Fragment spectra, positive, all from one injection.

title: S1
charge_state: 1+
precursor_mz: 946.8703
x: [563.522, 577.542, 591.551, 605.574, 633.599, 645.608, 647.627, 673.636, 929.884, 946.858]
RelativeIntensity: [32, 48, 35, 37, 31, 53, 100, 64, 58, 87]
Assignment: Ion formula probably C60H116NO6+. tR 4320 s.

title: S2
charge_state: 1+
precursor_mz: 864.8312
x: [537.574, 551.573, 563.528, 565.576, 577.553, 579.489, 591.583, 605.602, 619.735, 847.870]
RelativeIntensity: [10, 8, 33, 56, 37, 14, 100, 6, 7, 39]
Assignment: Ion formula probably C55H110NO5+. tR 4342 s.

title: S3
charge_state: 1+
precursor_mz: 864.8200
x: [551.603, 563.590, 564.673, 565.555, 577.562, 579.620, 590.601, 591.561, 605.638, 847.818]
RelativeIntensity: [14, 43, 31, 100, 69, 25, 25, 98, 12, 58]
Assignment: Ion formula probably C55H108NO5+. What was isolated is the M+2 isotope of that ion. tR 4258 s.

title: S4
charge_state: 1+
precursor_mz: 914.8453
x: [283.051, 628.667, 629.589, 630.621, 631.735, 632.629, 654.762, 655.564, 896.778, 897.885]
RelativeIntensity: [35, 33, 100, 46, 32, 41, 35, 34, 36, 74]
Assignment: Ion formula probably C59H112NO5+. tR 4324 s.

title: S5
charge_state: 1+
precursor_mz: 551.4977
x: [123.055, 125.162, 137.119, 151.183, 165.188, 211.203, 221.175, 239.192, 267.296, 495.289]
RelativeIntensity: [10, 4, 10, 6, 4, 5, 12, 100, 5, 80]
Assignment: Ion formula probably C35H67O4+. A better scan would help confirm this. tR 4282 s.

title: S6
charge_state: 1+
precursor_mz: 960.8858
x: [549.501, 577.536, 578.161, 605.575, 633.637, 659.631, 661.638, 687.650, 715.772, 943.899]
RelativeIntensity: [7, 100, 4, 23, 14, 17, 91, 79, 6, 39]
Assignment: Ion formula probably C61H118NO6+. tR 4342 s.

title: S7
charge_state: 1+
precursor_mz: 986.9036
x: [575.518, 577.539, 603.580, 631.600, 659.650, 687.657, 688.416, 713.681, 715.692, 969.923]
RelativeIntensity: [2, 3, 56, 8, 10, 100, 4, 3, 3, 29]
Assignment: Composition C63H120NO6+; not identified further. A better scan would help confirm this. tR 4332 s.

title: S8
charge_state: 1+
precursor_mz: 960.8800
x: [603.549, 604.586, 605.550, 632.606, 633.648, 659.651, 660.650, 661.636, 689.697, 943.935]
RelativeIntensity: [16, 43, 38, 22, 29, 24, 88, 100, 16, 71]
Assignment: Ion formula probably C61H116NO6+. What was isolated is the M+2 isotope of that ion. tR 4279 s.

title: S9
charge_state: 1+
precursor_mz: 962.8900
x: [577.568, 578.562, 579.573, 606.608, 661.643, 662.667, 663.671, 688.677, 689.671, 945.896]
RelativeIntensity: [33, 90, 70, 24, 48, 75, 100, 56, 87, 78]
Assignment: Ion formula probably C61H118NO6+. What was isolated is the M+2 isotope of that ion. tR 4347 s.

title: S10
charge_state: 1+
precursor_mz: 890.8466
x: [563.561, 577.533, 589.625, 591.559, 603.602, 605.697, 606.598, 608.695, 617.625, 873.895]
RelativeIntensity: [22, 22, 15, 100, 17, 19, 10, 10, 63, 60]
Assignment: Ion formula probably C57H112NO5+. tR 4323 s.

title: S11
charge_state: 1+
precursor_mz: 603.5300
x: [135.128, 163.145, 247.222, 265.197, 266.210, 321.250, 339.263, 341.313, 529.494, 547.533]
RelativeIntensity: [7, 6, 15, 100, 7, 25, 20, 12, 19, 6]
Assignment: Ion formula probably C39H71O4+. A better scan would help confirm this. tR 4296 s.

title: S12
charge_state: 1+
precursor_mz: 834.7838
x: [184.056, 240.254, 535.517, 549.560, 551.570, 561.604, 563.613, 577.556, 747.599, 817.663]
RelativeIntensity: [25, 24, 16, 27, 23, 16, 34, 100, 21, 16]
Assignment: Ion formula probably C53H104NO5+. tR 4262 s.

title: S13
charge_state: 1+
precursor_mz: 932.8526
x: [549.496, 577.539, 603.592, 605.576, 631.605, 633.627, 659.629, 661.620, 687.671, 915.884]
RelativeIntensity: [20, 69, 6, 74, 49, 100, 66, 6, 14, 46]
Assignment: Composition C59H114NO6+; not identified further. A better scan would help confirm this. tR 4274 s.

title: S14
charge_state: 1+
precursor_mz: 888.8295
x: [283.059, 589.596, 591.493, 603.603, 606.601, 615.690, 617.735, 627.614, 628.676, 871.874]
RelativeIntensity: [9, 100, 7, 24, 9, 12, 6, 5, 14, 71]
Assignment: Ion formula probably C57H110NO5+. A better scan would help confirm this. tR 4252 s.

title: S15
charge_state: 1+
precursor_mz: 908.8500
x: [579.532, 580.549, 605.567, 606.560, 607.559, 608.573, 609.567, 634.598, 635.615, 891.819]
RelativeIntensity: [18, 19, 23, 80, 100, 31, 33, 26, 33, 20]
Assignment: Ion formula probably C57H112NO6+. What was isolated is the M+2 isotope of that ion. tR 4303 s.

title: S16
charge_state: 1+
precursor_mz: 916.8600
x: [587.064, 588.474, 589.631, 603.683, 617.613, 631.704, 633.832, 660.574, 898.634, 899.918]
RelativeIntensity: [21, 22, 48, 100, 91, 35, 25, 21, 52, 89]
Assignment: Ion formula probably C59H114NO5+. A better scan would help confirm this. tR 4325 s.

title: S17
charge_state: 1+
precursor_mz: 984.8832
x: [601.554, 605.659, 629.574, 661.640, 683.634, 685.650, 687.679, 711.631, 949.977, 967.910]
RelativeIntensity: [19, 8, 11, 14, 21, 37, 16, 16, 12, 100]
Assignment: Ion formula probably C63H118NO6+. A better scan would help confirm this. tR 4299 s.

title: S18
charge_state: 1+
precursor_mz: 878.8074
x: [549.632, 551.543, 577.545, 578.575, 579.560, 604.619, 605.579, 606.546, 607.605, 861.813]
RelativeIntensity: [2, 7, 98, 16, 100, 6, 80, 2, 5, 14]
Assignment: Ion formula probably C55H108NO6+. A better scan would help confirm this. tR 4290 s.

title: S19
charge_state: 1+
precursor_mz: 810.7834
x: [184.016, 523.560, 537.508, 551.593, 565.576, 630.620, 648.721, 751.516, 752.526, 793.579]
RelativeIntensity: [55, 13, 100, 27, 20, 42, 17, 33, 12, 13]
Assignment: Ion formula probably C51H104NO5+. tR 4308 s.

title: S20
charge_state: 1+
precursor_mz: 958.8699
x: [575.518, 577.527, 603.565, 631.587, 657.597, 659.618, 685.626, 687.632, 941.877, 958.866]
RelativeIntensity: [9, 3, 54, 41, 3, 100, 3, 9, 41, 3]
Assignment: Composition C61H116NO6+; not identified further. Class: Glycerolipids. A better scan would help confirm this. Estimated probability 0.95. tR 4269 s.
Assigned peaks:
  958.866 C61H116NO6+ precursor
  659.618 C43H81NO3+•
  631.587 C41H77NO3+•
  603.565 C40H75O3+
  575.518 C34H71O6+

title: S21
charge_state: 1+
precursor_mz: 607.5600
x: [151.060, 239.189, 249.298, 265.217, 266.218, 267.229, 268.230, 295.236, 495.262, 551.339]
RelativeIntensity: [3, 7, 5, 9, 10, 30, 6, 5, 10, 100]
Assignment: Composition C39H75O4+; not identified further. A better scan would help confirm this. tR 4321 s.

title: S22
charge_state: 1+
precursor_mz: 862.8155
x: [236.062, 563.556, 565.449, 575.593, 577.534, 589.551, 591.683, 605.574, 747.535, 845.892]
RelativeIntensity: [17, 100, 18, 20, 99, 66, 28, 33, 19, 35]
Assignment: Ion formula probably C55H108NO5+. tR 4328 s.

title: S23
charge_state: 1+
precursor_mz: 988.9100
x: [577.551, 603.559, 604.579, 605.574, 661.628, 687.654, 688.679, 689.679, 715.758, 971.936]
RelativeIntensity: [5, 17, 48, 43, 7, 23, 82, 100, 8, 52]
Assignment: Ion formula probably C63H120NO6+. What was isolated is the M+2 isotope of that ion. tR 4344 s.

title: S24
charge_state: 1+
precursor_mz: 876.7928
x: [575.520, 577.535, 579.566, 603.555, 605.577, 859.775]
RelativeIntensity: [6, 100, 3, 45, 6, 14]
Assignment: Ion formula probably C55H106NO6+. A better scan would help confirm this. tR 4340 s.

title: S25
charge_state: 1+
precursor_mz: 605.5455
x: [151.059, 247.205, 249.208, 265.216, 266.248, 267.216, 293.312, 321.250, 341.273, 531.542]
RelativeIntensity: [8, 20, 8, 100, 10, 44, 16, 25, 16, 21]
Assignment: Ion formula probably C39H73O4+. tR 4287 s.

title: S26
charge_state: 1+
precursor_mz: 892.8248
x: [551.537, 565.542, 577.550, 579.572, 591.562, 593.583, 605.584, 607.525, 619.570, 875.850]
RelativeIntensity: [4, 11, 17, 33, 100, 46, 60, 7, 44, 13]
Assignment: Ion formula probably C56H110NO6+. A better scan would help confirm this. tR 4270 s.

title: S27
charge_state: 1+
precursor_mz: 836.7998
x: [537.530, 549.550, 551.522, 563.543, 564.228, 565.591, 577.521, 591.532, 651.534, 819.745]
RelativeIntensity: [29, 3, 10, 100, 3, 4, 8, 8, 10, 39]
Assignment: Ion formula probably C53H106NO5+. tR 4268 s.

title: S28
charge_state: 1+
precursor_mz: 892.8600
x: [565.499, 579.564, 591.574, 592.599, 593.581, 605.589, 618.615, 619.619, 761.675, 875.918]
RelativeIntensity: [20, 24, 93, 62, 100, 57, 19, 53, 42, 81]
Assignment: Ion formula probably C57H114NO5+. tR 4336 s.

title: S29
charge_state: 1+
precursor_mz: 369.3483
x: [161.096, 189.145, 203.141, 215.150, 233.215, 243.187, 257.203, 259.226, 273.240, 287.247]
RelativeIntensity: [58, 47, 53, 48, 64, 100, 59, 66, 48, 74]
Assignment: Composition C27H45+; not identified further. A better scan would help confirm this. Some main peaks are unassigned, so the spectrum may be mixed. tR 4326 s.

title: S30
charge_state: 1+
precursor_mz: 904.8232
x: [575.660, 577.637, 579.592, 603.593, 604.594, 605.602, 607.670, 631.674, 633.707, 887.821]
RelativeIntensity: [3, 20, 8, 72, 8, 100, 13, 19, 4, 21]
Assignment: Ion formula probably C57H110NO6+. tR 4272 s.

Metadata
Source: Homo sapiens
Acquired on: LTQ Orbitrap Velos
Preparation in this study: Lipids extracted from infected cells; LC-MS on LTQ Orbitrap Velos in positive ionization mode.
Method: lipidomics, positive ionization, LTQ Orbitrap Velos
Time: 36 h post-infection
Treatment: mock infection
Dose: MOI 5
Material: cells
Strain: 2B4
Title: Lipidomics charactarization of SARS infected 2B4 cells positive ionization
Tags: proteomics
